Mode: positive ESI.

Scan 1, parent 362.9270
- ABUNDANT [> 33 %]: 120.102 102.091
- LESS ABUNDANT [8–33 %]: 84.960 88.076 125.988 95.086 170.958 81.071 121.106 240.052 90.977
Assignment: Likely inorganic or metal-containing ion. A better scan would help confirm this. Elutes at 786 s.

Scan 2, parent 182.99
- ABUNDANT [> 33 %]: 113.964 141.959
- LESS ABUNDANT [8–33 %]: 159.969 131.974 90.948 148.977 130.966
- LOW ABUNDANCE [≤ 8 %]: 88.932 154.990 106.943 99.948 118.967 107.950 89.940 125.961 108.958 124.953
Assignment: Likely inorganic or metal-containing ion. Elutes at 786 s.

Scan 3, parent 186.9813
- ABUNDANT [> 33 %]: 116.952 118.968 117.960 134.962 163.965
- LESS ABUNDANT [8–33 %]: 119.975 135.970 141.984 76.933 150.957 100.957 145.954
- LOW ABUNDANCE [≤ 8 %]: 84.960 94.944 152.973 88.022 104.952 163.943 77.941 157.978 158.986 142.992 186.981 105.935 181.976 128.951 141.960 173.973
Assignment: Likely inorganic or metal-containing ion. Elutes at 786 s.

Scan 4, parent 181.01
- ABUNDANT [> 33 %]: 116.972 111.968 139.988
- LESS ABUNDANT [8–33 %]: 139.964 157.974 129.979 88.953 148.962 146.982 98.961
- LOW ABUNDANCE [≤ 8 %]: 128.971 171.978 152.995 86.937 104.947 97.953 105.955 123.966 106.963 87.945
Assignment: Likely inorganic or metal-containing ion. Elutes at 787 s.

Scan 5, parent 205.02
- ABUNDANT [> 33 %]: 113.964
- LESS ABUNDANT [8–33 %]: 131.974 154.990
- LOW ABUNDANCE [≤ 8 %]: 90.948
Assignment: Likely inorganic or metal-containing ion. Elutes at 787 s.

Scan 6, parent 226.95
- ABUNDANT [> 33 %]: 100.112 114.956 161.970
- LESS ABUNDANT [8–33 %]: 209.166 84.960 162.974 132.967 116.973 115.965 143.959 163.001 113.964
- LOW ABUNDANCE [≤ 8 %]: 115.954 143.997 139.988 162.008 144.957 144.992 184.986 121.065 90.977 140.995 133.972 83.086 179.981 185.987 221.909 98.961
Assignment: Likely inorganic or metal-containing ion. Elutes at 787 s.

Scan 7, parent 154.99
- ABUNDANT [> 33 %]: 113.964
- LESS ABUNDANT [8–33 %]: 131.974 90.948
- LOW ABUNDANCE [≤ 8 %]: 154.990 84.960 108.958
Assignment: Likely inorganic or metal-containing ion. Elutes at 787 s.

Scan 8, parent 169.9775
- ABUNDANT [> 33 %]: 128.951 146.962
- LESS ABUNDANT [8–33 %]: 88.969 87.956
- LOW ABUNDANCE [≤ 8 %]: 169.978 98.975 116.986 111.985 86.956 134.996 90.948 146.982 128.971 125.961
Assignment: Likely inorganic or metal-containing ion. Elutes at 788 s.

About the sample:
Source given for the study: environmental samples
Acquired on: Q Exactive
Study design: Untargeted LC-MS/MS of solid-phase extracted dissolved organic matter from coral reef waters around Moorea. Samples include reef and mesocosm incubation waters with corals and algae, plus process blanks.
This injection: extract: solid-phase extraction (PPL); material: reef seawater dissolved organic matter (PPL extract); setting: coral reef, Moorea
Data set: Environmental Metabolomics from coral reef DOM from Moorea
